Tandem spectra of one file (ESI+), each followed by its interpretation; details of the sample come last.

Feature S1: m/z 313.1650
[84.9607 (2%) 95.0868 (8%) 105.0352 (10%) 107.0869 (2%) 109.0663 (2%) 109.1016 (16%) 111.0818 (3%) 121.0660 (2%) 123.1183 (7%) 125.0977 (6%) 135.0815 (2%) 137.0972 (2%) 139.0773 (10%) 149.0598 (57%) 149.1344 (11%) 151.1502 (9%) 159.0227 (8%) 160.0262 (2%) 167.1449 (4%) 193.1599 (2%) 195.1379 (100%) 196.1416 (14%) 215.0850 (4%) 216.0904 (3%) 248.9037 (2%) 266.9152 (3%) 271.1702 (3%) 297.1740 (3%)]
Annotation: Ion C16H25O6+, likely [M+H]+ of C16H24O6; structure open. Observed at 265 s.
Annotated peaks: m/z 95.0868 C7H11+; m/z 109.1016 C8H13+; m/z 149.0598 C9H9O2+; m/z 195.1379 C12H19O2+
Chance of each structure for C16H24O6 [M+H]+: 2-[2-[2-(2-methoxyethoxy)ethoxy]ethoxy]ethyl benzoate, COCCOCCOCCOCCOC(=O)c1ccccc1, p=30%; not listed, p=70%

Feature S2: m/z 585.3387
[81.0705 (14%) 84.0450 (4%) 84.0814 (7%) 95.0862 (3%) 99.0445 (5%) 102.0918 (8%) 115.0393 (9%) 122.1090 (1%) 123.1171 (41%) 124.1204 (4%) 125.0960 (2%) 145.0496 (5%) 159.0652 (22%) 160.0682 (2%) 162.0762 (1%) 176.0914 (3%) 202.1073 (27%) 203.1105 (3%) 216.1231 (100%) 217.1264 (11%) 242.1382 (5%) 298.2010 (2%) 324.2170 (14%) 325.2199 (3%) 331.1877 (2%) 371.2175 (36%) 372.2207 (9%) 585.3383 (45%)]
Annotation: Tentative composition C29H49N2O10+. Observed at 261 s.
Annotated peaks: m/z 81.0705 C6H9+; m/z 84.0450 C4H6NO+; m/z 84.0814 C5H10N+; m/z 99.0445 C5H7O2+; m/z 102.0918 C5H12NO+; m/z 115.0393 C5H7O3+; m/z 145.0496 C6H9O4+; m/z 159.0652 C7H11O4+; m/z 202.1073 C9H16NO4+; m/z 216.1231 C10H18NO4+; m/z 324.2170 C18H30NO4+; m/z 371.2175 C18H31N2O6+; m/z 585.3383 C29H49N2O10+ (precursor)

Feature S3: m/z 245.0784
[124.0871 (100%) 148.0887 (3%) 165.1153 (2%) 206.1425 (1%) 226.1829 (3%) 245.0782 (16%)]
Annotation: Composition C12H14NaO4+; not identified further. This ion alone may not settle the call. Observed at 266 s.

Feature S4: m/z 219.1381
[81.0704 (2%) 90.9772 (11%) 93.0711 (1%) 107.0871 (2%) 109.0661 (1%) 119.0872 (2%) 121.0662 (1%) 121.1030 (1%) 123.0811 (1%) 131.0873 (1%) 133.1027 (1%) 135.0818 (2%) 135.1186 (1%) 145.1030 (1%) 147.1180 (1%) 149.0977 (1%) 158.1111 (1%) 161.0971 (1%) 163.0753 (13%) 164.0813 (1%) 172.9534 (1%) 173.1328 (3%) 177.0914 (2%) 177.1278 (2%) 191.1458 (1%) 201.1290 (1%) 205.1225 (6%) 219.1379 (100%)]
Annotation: Composition C14H19O2+; not identified further. This scan alone may not settle the call. Observed at 264 s.
Annotated peaks: m/z 81.0704 C6H9+; m/z 93.0711 C7H9+; m/z 109.0661 C7H9O+; m/z 121.0662 C8H9O+; m/z 123.0811 C8H11O+; m/z 135.0818 C9H11O+; m/z 147.1180 C11H15+; m/z 161.0971 C11H13O+; m/z 163.0753 C10H11O2+; m/z 173.1328 C13H17+; m/z 177.0914 C11H13O2+; m/z 177.1278 C12H17O+; m/z 201.1290 C14H17O+; m/z 205.1225 C13H17O2+; m/z 219.1379 C14H19O2+ (precursor)

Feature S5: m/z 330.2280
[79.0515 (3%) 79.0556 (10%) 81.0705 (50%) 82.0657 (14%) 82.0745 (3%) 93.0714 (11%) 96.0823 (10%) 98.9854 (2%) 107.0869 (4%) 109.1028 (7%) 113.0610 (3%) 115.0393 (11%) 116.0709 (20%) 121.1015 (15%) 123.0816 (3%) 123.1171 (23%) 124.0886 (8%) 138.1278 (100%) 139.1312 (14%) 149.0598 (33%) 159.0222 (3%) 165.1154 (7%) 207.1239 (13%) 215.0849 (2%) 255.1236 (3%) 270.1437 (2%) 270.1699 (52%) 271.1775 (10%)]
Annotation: Tentative composition C17H32NO5+. This scan alone may not settle the call. Observed at 259 s.
Annotated peaks: m/z 81.0705 C6H9+; m/z 115.0393 C5H7O3+; m/z 121.1015 C9H13+; m/z 149.0598 C9H9O2+; m/z 207.1239 C9H19O5+; m/z 270.1699 C14H24NO4+

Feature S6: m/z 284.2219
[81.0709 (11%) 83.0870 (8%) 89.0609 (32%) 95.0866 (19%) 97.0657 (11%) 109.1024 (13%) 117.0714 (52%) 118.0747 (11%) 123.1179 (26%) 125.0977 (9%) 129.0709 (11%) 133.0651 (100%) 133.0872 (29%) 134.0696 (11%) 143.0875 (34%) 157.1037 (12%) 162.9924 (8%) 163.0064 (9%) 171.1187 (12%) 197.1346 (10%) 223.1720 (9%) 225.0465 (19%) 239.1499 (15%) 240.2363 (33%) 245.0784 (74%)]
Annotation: Tentative composition C16H30NO3+. This ion alone may not settle the call. Observed at 267 s.

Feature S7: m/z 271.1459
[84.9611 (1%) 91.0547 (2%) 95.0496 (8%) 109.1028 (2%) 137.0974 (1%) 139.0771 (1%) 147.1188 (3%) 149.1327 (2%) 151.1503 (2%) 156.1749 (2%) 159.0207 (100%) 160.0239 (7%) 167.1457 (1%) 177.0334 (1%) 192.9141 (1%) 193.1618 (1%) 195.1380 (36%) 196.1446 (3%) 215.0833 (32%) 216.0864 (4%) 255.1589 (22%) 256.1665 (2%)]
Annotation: Ion C14H24O3P+, likely [M+H]+ of C14H23O3P; structure open. Class: Benzene and substituted derivatives. Observed at 258 s.
Annotated peaks: m/z 159.0207 C6H8O3P+; m/z 215.0833 C10H16O3P+
Chance of each structure for C14H23O3P [M+H]+: bis(2-methylpropyl) phenyl phosphite, CC(C)COP(OCC(C)C)Oc1ccccc1, p=5%; dibutyl phenyl phosphite, CCCCOP(OCCCC)Oc1ccccc1, p=5%; not listed, p=90%

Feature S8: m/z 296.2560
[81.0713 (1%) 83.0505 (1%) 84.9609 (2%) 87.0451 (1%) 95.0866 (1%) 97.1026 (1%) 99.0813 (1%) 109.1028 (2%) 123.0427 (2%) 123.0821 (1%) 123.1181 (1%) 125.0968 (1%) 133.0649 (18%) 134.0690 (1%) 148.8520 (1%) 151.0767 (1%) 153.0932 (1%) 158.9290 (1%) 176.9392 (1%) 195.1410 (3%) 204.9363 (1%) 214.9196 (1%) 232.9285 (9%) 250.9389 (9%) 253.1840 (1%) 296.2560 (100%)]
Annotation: Composition C16H35NNaO2+; not identified further. This ion alone may not settle the call. Observed at 263 s.

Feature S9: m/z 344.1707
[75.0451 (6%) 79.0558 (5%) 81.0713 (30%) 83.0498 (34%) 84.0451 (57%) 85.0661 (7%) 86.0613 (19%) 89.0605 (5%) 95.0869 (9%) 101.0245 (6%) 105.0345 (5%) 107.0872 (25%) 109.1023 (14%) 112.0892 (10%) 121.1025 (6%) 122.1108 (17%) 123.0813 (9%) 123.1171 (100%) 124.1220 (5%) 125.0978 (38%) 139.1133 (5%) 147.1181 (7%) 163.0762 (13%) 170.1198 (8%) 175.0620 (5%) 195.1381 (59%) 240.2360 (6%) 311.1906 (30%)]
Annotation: Ranked ion formulas (unconfirmed): C16H26NO7+, score 0.52. Under C16H26NO7+: fragment formulas: 195.1381 C12H19O2+, 163.0762 C10H11O2+, 147.1181 C11H15+, 123.0813 C8H11O+, 121.1025 C9H13+, 109.1023 C8H13+, 105.0345 C7H5O+, 101.0245 C4H5O3+, 89.0605 C4H9O2+, 85.0661 C5H9O+, 83.0498 C5H7O+, 75.0451 C3H7O2+. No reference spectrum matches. Observed at 264 s.

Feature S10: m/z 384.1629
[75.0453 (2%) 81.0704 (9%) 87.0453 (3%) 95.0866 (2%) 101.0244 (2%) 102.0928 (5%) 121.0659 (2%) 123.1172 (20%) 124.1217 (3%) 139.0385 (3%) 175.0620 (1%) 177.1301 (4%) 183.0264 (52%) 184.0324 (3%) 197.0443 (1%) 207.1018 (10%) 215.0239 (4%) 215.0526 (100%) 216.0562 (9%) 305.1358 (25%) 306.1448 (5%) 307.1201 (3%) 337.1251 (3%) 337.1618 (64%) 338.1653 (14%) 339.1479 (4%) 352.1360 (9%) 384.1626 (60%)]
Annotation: Ion C16H27NNaO8+, likely [M+Na]+ of C16H27NO8; structure open. Observed at 264 s.
Annotated peaks: m/z 81.0704 C6H9+; m/z 183.0264 C6H8NaO5+; m/z 207.1018 C12H15O3+; m/z 215.0526 C7H12NaO6+; m/z 305.1358 C15H22NaO5+; m/z 384.1626 C16H27NNaO8+ (precursor)

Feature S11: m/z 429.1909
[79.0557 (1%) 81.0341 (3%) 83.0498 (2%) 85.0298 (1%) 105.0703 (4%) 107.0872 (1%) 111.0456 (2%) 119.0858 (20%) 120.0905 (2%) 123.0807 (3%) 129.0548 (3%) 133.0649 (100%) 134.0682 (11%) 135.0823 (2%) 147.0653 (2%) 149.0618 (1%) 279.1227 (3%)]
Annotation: Tentative composition C24H29O7+. Observed at 267 s.
Annotated peaks: m/z 105.0703 C8H9+; m/z 119.0858 C9H11+; m/z 133.0649 C9H9O+

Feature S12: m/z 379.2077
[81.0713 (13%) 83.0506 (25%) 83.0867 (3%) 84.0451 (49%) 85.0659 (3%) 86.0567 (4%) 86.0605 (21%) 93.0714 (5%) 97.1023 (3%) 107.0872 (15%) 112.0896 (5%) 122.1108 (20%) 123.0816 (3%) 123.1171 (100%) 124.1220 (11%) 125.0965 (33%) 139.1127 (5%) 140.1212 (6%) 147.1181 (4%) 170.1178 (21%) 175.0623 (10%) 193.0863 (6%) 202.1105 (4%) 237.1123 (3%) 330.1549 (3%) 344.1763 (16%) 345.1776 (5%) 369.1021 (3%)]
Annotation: Tentative composition C16H31N2O8+. Observed at 262 s.
Annotated peaks: m/z 84.0451 C4H6NO+; m/z 86.0605 C4H8NO+; m/z 125.0965 C8H13O+; m/z 139.1127 C9H15O+; m/z 147.1181 C11H15+; m/z 170.1178 C9H16NO2+; m/z 193.0863 C11H13O3+

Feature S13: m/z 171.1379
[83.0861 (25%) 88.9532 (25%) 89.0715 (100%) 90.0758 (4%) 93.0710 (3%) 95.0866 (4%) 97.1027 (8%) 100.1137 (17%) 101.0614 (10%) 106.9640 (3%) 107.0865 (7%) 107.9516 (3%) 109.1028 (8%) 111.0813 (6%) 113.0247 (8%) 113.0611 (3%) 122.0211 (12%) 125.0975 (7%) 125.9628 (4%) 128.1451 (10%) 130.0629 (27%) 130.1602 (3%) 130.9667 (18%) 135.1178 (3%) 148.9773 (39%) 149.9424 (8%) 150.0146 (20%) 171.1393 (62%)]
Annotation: Composition C10H19O2+; not identified further. This scan alone may not settle the call. Some main peaks are unassigned, so the spectrum may be mixed. Observed at 259 s.

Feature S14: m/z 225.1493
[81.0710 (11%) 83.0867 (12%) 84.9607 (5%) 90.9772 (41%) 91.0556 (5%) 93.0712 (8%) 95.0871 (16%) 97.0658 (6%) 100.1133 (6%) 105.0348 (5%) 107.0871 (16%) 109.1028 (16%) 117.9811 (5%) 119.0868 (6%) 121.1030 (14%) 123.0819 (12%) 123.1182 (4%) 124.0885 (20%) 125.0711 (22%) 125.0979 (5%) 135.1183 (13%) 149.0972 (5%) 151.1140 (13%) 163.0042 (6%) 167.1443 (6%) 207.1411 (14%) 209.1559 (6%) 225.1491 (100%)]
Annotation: Composition C13H21O3+; not identified further. This scan alone may not settle the call. Observed at 257 s.

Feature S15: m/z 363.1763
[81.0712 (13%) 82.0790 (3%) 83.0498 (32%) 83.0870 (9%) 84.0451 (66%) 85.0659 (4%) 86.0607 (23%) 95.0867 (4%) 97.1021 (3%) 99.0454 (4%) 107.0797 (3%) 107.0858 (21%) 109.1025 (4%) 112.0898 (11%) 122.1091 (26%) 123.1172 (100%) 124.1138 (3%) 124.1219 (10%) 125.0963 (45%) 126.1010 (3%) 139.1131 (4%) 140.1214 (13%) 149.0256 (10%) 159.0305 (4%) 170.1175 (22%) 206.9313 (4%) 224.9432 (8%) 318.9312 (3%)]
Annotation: Fragments with one fitting formula: 107.0858 C8H11+, 86.0607 C4H8NO+, 84.0451 C4H6NO+, 83.0498 C5H7O+. Commonly read as 84.0451 (glutamate or glutamine fragment), though other structures fit. Ranked ion formulas (unconfirmed): C15H27N2O8+, score 0.43. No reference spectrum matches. Observed at 263 s.

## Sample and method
Listed for the study as a whole: Homo sapiens, environmental samples
MS platform: Orbitrap (Q-Exactive)
Study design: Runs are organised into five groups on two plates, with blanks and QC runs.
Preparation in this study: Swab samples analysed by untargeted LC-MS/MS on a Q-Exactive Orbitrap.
Run details: material: swab
